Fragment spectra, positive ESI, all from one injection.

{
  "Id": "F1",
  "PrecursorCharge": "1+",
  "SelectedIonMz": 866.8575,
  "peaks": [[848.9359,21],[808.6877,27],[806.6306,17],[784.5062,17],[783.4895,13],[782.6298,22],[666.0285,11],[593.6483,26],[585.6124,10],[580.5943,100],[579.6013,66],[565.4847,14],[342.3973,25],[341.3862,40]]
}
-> Tentative composition C55H112NO5+. This scan alone may not settle the call. RT = 30.0 min

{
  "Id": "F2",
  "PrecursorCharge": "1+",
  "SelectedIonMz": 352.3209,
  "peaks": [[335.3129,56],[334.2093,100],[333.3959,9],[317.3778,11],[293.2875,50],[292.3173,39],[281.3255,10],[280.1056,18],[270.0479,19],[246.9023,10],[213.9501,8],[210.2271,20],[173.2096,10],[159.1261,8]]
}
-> Tentative composition C20H43NNaO2+. This ion alone may not settle the call. Some main peaks are unassigned, so the spectrum may be mixed. RT = 29.9 min

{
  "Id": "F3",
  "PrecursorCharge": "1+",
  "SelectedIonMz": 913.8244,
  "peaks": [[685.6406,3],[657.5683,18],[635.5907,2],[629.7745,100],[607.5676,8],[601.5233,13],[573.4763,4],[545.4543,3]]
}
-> Ion formula C57H110NaO6+; adduct and structure open. This scan alone may not settle the call. RT = 29.7 min

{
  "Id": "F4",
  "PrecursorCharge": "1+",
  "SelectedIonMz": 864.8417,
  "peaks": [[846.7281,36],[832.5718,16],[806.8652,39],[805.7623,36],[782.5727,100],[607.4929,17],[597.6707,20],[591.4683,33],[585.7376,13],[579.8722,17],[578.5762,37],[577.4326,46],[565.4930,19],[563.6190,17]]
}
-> Tentative composition C55H110NO5+. This scan alone may not settle the call. RT = 29.6 min

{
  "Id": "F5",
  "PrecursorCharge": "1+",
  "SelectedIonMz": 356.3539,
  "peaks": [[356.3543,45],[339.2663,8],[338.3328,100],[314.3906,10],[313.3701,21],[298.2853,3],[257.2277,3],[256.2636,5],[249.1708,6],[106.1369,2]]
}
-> Ion formula C22H46NO2+; adduct and structure open. Some main peaks are unassigned, so the spectrum may be mixed. RT = 30.1 min

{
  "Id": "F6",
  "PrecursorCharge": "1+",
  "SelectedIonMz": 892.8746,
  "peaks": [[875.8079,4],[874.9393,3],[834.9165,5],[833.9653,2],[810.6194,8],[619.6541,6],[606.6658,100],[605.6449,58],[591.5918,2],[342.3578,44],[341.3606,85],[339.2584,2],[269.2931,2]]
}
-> Tentative composition C57H114NO5+. This scan alone may not settle the call. RT = 29.9 min

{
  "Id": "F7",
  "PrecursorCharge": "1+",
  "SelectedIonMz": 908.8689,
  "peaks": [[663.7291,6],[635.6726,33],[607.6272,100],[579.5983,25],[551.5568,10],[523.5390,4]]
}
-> Ion formula C57H114NO6+; adduct and structure open. RT = 29.6 min

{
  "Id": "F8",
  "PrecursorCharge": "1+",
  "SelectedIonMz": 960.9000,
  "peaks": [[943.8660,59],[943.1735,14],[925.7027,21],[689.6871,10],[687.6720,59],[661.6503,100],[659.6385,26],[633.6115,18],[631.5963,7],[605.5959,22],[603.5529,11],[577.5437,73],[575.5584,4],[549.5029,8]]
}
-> Ion formula C61H118NO6+; adduct and structure open. This scan alone may not settle the call. RT = 29.5 min

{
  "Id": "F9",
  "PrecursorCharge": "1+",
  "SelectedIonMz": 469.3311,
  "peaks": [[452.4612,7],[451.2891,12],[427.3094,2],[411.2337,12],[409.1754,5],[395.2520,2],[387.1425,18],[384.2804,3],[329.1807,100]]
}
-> Tentative composition C28H46NaO4+. This scan alone may not settle the call. Some main peaks are unassigned, so the spectrum may be mixed. RT = 30.0 min

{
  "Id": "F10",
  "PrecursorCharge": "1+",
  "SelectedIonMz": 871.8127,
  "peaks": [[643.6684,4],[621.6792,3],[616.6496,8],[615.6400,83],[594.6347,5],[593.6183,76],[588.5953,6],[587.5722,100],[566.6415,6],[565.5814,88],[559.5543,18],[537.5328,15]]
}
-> Tentative composition C55H108NaO5+. This ion alone may not settle the call. RT = 30.0 min

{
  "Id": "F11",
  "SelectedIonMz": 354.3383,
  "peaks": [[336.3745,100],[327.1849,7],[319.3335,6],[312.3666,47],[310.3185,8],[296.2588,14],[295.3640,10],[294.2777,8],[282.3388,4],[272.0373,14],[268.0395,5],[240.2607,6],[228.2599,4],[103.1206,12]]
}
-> Tentative composition C22H44NO2+. Some main peaks are unassigned, so the spectrum may be mixed. RT = 29.8 min

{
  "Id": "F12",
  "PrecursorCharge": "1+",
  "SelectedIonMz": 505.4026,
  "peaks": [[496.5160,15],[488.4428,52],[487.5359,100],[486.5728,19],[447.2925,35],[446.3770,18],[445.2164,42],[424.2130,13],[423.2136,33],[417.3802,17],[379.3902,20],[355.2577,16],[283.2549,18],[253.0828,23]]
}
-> Tentative composition C30H53N2O4+. This scan alone may not settle the call. Some main peaks are unassigned, so the spectrum may be mixed. RT = 29.8 min

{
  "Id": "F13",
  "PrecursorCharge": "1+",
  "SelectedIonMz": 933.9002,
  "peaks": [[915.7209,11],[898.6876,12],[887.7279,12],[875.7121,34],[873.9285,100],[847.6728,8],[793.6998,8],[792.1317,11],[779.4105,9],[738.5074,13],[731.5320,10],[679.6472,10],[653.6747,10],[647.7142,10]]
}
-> Tentative composition C59H117N2O5+. This ion alone may not settle the call. RT = 29.9 min

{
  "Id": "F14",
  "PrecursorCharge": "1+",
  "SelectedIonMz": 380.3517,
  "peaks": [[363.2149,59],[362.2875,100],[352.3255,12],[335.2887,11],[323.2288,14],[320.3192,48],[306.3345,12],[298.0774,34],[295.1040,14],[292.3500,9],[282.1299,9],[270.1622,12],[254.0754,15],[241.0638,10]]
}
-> Tentative composition C22H47NNaO2+. This ion alone may not settle the call. Some main peaks are unassigned, so the spectrum may be mixed. RT = 30.2 min

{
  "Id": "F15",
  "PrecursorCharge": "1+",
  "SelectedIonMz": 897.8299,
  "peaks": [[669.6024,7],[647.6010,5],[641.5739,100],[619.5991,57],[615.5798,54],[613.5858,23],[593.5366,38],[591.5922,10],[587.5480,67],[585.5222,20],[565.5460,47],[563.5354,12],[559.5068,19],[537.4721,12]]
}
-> Tentative composition C57H110NaO5+. This ion alone may not settle the call. RT = 29.9 min

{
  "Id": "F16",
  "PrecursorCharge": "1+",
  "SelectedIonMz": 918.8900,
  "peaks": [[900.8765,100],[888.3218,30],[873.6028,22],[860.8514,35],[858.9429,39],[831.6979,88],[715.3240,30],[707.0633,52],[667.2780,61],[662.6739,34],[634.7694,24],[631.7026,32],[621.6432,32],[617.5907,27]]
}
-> Likely formula C59H115NO5 ([M+H]+, ion C59H116NO5+). RT = 29.9 min

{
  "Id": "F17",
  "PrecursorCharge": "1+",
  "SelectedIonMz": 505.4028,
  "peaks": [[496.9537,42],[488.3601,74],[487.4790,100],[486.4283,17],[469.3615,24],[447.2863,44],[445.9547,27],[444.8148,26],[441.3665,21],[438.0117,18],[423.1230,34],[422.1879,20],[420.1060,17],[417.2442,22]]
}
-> Tentative composition C30H53N2O4+. This scan alone may not settle the call. Some main peaks are unassigned, so the spectrum may be mixed. RT = 30.2 min

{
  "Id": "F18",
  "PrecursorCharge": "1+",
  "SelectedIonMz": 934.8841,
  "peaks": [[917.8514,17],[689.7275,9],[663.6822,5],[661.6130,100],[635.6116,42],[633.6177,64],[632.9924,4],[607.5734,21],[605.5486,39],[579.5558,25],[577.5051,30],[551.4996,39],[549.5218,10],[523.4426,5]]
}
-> Ion formula C59H116NO6+; adduct and structure open. RT = 29.6 min

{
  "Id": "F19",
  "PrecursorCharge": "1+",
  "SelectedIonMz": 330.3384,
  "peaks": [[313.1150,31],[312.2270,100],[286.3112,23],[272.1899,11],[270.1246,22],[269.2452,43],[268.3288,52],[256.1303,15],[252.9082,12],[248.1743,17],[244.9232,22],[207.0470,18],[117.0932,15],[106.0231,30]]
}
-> Tentative composition C20H44NO2+. Some main peaks are unassigned, so the spectrum may be mixed. RT = 30.2 min

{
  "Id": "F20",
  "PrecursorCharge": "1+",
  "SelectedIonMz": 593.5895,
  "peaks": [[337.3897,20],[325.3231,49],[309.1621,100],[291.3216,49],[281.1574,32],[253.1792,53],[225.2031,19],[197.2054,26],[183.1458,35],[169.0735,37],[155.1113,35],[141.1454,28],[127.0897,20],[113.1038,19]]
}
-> Tentative composition C39H77O3+. This scan alone may not settle the call. Some main peaks are unassigned, so the spectrum may be mixed. RT = 30.0 min

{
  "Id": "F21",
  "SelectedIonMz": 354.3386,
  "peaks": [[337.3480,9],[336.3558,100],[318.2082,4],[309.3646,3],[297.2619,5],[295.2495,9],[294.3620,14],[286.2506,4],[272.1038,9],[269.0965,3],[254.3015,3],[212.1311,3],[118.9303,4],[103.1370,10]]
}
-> Tentative composition C22H44NO2+. Some main peaks are unassigned, so the spectrum may be mixed. RT = 30.2 min

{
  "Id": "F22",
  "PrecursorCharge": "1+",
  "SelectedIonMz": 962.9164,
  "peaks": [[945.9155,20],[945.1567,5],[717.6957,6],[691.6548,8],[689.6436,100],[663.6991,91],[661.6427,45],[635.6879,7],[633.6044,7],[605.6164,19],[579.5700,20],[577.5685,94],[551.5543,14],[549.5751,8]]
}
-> Ion formula C61H120NO6+; adduct and structure open. This scan alone may not settle the call. RT = 30.1 min

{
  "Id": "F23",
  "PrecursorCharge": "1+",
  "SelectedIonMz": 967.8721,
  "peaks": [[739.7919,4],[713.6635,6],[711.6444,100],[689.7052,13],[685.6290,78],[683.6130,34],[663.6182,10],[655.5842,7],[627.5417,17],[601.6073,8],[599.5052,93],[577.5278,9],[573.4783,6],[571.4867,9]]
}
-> Ion formula C61H116NaO6+; adduct and structure open. This ion alone may not settle the call. RT = 30.1 min

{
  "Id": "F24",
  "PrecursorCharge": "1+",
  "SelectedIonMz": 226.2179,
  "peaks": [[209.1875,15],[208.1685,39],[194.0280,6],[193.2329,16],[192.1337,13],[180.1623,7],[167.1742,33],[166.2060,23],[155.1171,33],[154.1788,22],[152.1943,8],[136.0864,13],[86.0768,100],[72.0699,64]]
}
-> Tentative composition C14H28NO+. This scan alone may not settle the call. Some main peaks are unassigned, so the spectrum may be mixed. RT = 30.1 min

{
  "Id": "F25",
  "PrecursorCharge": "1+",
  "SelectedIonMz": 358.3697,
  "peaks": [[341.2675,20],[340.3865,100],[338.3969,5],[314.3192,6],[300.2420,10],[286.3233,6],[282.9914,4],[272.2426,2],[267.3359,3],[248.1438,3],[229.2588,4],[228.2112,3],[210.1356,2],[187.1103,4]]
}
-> Tentative composition C22H48NO2+. RT = 29.6 min

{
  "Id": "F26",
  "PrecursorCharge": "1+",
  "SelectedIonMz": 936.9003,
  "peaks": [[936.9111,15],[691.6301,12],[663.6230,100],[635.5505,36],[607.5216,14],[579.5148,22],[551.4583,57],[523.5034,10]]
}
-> Ion formula C59H118NO6+; adduct and structure open. Some main peaks are unassigned, so the spectrum may be mixed. RT = 30.1 min

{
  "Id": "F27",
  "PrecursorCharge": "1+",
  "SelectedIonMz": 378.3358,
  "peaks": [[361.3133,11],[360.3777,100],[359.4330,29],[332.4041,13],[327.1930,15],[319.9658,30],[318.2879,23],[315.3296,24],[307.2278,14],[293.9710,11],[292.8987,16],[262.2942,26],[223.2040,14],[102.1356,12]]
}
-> Ion formula C22H45NNaO2+; adduct and structure open. This ion alone may not settle the call. Some main peaks are unassigned, so the spectrum may be mixed. RT = 30.0 min

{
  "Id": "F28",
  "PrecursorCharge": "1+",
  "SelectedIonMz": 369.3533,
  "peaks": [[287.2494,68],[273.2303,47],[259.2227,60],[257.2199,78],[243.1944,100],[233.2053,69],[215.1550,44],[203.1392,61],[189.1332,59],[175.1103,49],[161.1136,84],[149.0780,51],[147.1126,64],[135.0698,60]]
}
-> Ion formula C27H45+; adduct and structure open. This scan alone may not settle the call. Some main peaks are unassigned, so the spectrum may be mixed. RT = 29.7 min

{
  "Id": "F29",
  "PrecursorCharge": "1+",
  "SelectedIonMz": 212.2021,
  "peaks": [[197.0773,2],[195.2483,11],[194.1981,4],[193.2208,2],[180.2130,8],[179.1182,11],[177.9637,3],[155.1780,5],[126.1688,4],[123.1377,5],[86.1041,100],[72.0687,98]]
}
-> Tentative composition C13H26NO+. This scan alone may not settle the call. Some main peaks are unassigned, so the spectrum may be mixed. RT = 29.9 min

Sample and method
Species: Homo sapiens
Mass spectrometer: LTQ Orbitrap Velos
Study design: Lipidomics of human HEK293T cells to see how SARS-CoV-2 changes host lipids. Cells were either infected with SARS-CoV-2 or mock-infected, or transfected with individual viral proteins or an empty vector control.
Treatment: viral protein M plasmid
Strain: HEK293T
Material: cells
Time: 48 h
Data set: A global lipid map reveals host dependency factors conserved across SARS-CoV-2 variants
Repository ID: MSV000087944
